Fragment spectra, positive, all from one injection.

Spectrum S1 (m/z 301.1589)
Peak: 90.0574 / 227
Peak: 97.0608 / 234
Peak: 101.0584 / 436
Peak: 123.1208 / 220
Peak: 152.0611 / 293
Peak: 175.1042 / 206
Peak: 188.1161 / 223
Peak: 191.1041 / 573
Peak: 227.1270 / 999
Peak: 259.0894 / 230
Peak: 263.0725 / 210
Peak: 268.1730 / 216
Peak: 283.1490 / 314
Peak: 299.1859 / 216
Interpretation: Losses from the precursor: H2O to 283.1490. Retention 3.4 min.

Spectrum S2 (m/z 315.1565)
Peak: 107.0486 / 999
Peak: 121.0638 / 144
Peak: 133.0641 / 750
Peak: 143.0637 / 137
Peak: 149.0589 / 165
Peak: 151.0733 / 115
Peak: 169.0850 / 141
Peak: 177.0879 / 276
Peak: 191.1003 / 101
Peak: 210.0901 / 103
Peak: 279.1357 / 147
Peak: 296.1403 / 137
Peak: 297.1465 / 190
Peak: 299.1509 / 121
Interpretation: Ion C19H23O4+, likely [M+H]+ of C19H22O4; structure open. Retention 3.4 min.
Peak formulas, by exact mass: 107.0486 C7H7O+ | 121.0638 C8H9O+ | 133.0641 C9H9O+ | 149.0589 C9H9O2+ | 169.0850 C9H13O3+ | 279.1357 C19H19O2+ (2 H2O lost) | 297.1465 C19H21O3+ (H2O lost)

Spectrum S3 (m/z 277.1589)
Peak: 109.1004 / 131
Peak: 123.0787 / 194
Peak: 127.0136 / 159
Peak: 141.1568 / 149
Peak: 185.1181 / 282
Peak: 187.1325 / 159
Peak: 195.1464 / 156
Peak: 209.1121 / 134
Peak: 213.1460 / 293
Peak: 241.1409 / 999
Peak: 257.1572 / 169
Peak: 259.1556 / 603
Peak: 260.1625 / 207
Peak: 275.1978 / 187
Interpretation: Losses from the precursor: HF to 257.1572, 2 H2O to 241.1409, CH2O2 + H2O to 213.1460. Retention 3.5 min.

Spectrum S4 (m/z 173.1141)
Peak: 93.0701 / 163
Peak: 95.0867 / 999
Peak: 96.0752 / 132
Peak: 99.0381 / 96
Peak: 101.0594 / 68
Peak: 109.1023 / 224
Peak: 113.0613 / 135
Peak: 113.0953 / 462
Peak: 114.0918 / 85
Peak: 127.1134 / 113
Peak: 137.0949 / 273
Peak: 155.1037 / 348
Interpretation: Ion C9H17O3+, likely [M+H]+ of C9H16O3; structure open. Retention 3.7 min.
Peak formulas, by exact mass: 93.0701 C7H9+ (C2H8O3 lost) | 95.0867 C7H11+ (C2H6O3 lost) | 101.0594 C5H9O2+ (C4H8O lost) | 109.1023 C8H13+ (CH2O2 + H2O lost) | 113.0613 C6H9O2+ (C3H8O lost) | 113.0953 C7H13O+ (C2H4O2 lost) | 127.1134 C8H15O+ (CH2O2 lost) | 137.0949 C9H13O+ (2 H2O lost)

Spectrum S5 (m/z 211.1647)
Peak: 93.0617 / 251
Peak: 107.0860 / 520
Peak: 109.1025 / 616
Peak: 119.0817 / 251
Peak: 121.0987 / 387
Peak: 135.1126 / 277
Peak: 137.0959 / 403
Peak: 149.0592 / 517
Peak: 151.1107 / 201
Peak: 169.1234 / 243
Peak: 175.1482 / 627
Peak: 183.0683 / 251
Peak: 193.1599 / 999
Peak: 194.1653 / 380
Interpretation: Unknown. Retention 3.7 min.

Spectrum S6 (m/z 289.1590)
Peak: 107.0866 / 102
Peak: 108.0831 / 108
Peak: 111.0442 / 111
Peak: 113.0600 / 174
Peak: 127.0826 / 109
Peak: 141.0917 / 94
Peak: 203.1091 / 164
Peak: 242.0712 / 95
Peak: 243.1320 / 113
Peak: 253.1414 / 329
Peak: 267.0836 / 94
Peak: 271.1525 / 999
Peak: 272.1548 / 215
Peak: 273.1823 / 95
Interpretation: Losses from the precursor: H2O to 271.1525, 2 H2O to 253.1414. Low-mass fragments fit 107.0866 C8H11+. Retention 3.7 min.

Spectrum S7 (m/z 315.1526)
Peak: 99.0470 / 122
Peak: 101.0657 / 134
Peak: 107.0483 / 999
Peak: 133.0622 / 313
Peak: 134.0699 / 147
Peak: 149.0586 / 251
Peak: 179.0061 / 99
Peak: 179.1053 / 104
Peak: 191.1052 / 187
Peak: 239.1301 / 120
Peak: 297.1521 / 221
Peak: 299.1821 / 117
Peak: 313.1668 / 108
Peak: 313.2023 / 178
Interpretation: Candidate ion formulas, none certain: C14H23N2O6+ (45% of fragment height). Retention 3.8 min.

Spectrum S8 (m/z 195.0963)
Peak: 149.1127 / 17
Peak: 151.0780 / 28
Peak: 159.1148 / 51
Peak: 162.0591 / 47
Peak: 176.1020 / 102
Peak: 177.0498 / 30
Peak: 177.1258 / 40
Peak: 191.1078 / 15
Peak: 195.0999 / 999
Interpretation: The ion is C9H16NaO3+. Another ion of the same compound would help confirm this. Retention 3.8 min.

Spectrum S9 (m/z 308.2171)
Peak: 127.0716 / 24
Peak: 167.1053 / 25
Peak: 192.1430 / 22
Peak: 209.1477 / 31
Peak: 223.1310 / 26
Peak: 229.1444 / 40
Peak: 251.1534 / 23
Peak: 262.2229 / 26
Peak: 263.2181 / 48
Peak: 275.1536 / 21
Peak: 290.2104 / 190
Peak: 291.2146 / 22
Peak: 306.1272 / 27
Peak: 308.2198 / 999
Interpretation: Losses from the precursor: H2O to 290.2104. Candidate ion formulas, none certain: C18H30NO3+ (31% of fragment height). Retention 3.9 min.

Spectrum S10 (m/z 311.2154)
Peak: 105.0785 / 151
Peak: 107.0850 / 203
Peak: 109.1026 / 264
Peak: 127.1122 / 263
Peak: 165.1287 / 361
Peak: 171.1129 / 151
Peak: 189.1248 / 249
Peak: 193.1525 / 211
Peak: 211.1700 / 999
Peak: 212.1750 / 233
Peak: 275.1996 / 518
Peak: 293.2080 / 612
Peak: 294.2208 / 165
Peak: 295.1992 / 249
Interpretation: Losses from the precursor: H2O to 293.2080. Low-mass fragments fit 109.1026 C8H13+. Retention 3.9 min.

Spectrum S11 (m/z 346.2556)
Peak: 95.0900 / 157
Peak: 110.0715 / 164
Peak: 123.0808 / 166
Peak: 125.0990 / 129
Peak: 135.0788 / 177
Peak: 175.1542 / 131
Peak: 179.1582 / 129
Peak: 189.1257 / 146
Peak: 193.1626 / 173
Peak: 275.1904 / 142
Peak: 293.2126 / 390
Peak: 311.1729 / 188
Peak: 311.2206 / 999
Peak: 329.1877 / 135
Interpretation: Best ion formula, uncertain: C18H36NO5+. Retention 3.9 min.

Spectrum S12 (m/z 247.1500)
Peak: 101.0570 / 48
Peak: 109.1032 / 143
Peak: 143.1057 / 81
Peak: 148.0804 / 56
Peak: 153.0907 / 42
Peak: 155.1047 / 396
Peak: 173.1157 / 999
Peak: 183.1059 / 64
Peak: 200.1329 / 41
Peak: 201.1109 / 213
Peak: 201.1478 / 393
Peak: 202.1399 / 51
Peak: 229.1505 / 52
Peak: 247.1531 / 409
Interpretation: Losses from the precursor: CH2O2 to 201.1478, C2H6O to 201.1109. Retention 4.1 min.

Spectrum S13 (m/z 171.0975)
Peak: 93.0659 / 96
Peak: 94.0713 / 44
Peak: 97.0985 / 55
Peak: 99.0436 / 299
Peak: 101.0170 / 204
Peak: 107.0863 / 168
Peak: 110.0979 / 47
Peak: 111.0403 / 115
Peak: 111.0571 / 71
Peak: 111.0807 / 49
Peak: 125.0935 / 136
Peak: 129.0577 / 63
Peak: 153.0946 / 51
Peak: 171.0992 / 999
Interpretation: Losses from the precursor: CH2O2 to 125.0935, C2H2O3 to 97.0985. Low-mass fragments fit 110.0979 C7H12N+, 107.0863 C8H11+. Retention 4.2 min.

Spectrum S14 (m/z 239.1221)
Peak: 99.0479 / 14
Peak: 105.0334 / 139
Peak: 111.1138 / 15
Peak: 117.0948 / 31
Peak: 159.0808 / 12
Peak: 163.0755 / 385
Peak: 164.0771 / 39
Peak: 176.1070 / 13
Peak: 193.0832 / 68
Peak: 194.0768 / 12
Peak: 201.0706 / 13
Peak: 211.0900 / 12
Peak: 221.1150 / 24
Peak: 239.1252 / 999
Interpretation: Best ion formula, uncertain: C11H20NaO4+. Another ion of the same compound would help confirm this. Retention 4.2 min.

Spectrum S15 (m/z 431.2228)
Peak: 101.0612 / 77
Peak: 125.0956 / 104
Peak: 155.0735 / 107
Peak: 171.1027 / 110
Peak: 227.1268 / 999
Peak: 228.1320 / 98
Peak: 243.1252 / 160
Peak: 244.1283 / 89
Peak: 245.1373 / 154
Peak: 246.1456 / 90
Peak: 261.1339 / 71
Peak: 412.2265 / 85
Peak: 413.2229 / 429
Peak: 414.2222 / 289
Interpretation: Low-mass fragments fit 101.0612 C5H9O2+. Retention 4.3 min.

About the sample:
Source: Mus musculus
Instrument: maXis
Preparation in this study: Mouse samples and SA113 culture extracts (EtOAc/CHCl3 or MeOH) analysed by LC-MS on a maXis qTOF instrument.
Sample: group: G3
Data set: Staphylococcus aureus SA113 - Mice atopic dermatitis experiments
